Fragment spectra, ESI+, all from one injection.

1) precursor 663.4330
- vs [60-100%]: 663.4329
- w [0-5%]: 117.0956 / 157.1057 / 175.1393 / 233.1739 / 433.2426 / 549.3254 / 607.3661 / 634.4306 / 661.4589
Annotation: No confident formula. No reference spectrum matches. tR 491 s.

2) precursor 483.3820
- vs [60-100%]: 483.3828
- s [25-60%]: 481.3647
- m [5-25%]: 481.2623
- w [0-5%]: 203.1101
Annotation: Tentative composition C30H52NaO3+. A better scan would help confirm this. tR 487 s.

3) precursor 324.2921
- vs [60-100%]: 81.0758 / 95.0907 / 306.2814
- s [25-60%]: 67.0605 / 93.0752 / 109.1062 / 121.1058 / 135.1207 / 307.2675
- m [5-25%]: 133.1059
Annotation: Tentative composition C20H38NO2+. A better scan would help confirm this. Some main peaks are unassigned, so the spectrum may be mixed. tR 435 s.

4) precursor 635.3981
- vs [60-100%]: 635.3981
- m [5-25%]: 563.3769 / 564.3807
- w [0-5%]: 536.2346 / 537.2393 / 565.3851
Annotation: Ion C30H60NaO12+, likely [M+Na]+ of C30H60O12; structure open. Another ion of the same compound would help confirm this. Confidence 0.76. tR 348 s.
Peak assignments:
- 563.3769 C27H56NaO10+ (C3H4O2 lost)
- 635.3981 precursor

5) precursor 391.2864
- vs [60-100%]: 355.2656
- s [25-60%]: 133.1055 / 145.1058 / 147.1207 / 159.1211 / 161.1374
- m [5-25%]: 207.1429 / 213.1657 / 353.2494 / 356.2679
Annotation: Composition C24H39O4+; not identified further. A better scan would help confirm this. Some main peaks are unassigned, so the spectrum may be mixed. tR 320 s.

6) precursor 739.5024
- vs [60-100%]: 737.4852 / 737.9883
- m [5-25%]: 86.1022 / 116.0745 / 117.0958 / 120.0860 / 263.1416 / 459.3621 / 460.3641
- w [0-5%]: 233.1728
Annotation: Composition C42H67N4O7+; not identified further. A better scan would help confirm this. tR 473 s.

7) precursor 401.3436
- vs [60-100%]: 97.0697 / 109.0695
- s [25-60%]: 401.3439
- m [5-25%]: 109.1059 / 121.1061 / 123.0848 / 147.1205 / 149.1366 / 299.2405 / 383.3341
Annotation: Ion C27H45O2+, likely [M+H]+ of C27H44O2; structure open. Some main peaks are unassigned, so the spectrum may be mixed. tR 492 s.

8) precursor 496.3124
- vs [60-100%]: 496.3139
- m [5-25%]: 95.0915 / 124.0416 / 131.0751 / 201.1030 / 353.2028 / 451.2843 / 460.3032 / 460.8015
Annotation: Tentative composition C26H43N2O7+. What was isolated is the M+1 isotope of that ion. tR 426 s.

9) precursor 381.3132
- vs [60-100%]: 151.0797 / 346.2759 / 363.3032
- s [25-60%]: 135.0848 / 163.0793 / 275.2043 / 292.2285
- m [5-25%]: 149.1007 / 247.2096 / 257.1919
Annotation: Tentative composition C22H41N2O3+. A better scan would help confirm this. Some main peaks are unassigned, so the spectrum may be mixed. tR 318 s.

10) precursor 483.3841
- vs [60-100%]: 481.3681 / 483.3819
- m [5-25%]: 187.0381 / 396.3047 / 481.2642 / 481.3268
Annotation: Tentative composition C30H52NaO3+. A better scan would help confirm this. tR 491 s.

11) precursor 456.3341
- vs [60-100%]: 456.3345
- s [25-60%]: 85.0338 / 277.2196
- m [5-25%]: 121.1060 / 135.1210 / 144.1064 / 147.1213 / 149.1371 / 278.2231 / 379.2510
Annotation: Tentative composition C25H46NO6+. tR 336 s.

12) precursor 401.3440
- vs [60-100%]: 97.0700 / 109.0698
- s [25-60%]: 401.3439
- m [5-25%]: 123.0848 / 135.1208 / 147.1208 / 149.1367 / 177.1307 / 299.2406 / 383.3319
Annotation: Ion C27H45O2+, likely [M+H]+ of C27H44O2; structure open. Some main peaks are unassigned, so the spectrum may be mixed. tR 490 s.

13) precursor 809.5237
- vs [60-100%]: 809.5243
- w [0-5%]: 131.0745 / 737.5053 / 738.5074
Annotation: Tentative composition C39H78NaO15+. Another ion of the same compound would help confirm this. Confidence 0.73. tR 396 s.

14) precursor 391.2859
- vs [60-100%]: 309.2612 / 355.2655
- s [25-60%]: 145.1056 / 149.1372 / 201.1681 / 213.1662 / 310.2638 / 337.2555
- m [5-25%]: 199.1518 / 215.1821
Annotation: Composition C24H39O4+; not identified further. A better scan would help confirm this. tR 349 s.

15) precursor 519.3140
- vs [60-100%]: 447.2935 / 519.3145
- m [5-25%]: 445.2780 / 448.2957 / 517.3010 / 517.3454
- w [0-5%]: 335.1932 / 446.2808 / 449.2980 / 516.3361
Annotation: Tentative composition C24H48NaO10+. A better scan would help confirm this. Confidence 0.73. tR 317 s.
Ranked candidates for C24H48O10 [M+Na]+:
- 14% CC(O)COC(C)COC(C)COC(C)COC(C)COC(C)COC(C)COCCC(=O)O
- 86% none of these
Peak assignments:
- 445.2780 C21H42NaO8+ (C3H6O2 lost)
- 447.2935 C21H44NaO8+ (C3H4O2 lost)
- 519.3145 precursor

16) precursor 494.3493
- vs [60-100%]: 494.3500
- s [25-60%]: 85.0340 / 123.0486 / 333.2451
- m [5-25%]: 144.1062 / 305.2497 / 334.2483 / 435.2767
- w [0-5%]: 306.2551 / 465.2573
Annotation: Tentative composition C28H48NO6+. A better scan would help confirm this. tR 340 s.

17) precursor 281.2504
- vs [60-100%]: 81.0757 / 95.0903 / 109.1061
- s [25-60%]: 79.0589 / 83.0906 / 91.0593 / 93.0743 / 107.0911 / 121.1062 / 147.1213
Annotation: Composition C18H33O2+; not identified further. Some main peaks are unassigned, so the spectrum may be mixed. tR 407 s.

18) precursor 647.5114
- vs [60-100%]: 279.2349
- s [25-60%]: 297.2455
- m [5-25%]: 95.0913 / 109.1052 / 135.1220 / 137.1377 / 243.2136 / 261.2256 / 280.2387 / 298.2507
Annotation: Tentative composition C36H71O9+. Confidence 0.57. tR 375 s.
Peak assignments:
- 243.2136 C18H27+
- 279.2349 C18H31O2+
- 297.2455 C18H33O3+

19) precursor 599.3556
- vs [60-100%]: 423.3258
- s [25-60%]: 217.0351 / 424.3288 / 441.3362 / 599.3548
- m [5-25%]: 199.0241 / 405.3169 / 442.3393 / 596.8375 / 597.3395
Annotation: Ion C33H52NaO8+, likely [M+Na]+ of C33H52O8; structure open. Likely class: Steroids and steroid derivatives. Another ion of the same compound would help confirm this. Confidence 0.81. tR 391 s.
Peak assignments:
- 423.3258 C27H44NaO2+ (C6H8O6 lost)
- 599.3548 precursor

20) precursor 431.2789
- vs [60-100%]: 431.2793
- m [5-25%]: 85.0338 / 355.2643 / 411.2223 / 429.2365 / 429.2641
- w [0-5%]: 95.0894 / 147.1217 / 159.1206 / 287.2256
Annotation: Composition C24H40NaO5+; not identified further. tR 321 s.

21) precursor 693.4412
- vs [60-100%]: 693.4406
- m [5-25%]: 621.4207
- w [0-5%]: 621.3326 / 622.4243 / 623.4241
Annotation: Ion C33H66NaO13+, likely [M+Na]+ of C33H66O13; structure open. Another ion of the same compound would help confirm this. Confidence 0.86. tR 362 s.

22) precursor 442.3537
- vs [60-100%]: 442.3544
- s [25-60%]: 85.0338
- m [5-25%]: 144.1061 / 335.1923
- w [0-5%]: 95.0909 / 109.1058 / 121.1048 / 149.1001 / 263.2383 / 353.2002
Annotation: Tentative composition C25H48NO5+. tR 341 s.

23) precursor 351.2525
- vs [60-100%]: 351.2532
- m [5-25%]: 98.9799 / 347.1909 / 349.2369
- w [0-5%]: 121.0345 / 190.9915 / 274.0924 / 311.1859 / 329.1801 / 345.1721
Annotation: Tentative composition C19H36NaO4+. Another ion of the same compound would help confirm this. tR 394 s.

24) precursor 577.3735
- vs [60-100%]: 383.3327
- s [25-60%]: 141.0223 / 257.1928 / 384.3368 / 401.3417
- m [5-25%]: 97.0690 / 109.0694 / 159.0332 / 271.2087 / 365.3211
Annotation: Ion C33H53O8+, likely [M+H]+ of C33H52O8; structure open. Likely class: Steroids and steroid derivatives. Confidence 0.87. tR 392 s.
Peak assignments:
- 257.1928 C18H25O+
- 271.2087 C19H27O+
- 365.3211 C27H41+
- 383.3327 C27H43O+ (C6H10O7 lost)
- 401.3417 C27H45O2+ (C6H8O6 lost)

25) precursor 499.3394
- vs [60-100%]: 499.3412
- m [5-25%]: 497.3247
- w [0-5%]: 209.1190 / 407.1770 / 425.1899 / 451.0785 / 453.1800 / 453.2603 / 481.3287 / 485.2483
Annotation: Tentative composition C29H48NaO5+. A better scan would help confirm this. tR 334 s.

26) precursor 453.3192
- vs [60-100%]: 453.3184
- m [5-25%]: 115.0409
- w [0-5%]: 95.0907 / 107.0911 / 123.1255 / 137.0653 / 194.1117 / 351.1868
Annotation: Composition C24H46NaO6+; not identified further. A better scan would help confirm this. tR 415 s.

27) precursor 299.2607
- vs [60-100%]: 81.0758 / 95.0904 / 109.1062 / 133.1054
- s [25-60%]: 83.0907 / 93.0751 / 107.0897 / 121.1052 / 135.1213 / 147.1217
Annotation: Tentative composition C18H35O3+. A better scan would help confirm this. Some main peaks are unassigned, so the spectrum may be mixed. tR 407 s.

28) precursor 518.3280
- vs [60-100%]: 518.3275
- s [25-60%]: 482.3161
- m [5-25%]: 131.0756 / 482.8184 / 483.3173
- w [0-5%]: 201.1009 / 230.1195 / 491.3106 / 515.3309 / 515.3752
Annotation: Tentative composition C26H49NO7P+. A better scan would help confirm this. tR 423 s.

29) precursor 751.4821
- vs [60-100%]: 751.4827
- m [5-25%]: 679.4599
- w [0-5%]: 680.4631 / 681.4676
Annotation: Tentative composition C36H72NaO14+. Another ion of the same compound would help confirm this. Confidence 0.77. tR 378 s.
Peak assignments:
- 679.4599 C33H68NaO12+ (C3H4O2 lost)
- 751.4827 precursor

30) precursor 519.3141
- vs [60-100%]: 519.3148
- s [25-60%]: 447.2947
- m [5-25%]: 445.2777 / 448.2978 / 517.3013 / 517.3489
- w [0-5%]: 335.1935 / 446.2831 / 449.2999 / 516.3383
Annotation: Ion C24H48NaO10+, likely [M+Na]+ of C24H48O10; structure open. A better scan would help confirm this. Confidence 0.75. tR 315 s.
Ranked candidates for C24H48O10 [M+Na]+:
- 16% CC(O)COC(C)COC(C)COC(C)COC(C)COC(C)COC(C)COCCC(=O)O
- 3% CC(O)COC(C)COC(C)COC(C)COC(C)COC(C)COC(C)COC(C)C(=O)O (in silico)
- 81% none of these
Peak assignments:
- 445.2777 C21H42NaO8+ (C3H6O2 lost)
- 519.3148 precursor

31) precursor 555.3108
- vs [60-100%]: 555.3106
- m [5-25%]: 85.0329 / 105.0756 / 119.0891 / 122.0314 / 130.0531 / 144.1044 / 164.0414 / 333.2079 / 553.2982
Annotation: No confident formula. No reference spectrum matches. tR 317 s.

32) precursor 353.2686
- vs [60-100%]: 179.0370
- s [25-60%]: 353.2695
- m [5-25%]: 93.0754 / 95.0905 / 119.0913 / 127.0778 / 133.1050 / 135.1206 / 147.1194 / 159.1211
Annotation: Tentative composition C21H37O4+. A better scan would help confirm this. Some main peaks are unassigned, so the spectrum may be mixed. tR 382 s.

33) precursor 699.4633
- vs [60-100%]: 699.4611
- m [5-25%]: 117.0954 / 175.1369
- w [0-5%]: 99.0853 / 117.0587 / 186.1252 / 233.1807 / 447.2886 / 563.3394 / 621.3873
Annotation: No confident formula. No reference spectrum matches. tR 517 s.

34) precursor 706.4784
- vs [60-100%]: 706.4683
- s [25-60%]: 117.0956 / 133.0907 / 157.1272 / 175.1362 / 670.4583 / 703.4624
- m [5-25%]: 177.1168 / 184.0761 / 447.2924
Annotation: Losses from the precursor: 2 H2O to 670.4583. No confident formula. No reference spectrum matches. tR 540 s.

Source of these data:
Source: Mus musculus
Acquired on: impact
Study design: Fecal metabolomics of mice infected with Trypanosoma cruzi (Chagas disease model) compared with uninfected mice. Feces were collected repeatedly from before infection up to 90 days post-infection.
Health: healthy
Infection phase: post
Time: day 10 post-infection
Latitude and longitude as deposited: 32.84 N, 117.26 W
Extract: 50% methanol
Material: feces
Treatment: uninfected control
Method: LC-MS C18 positive ESI, maXis Impact
Keywords: Chagas, fecal, Trypanosoma cruzi
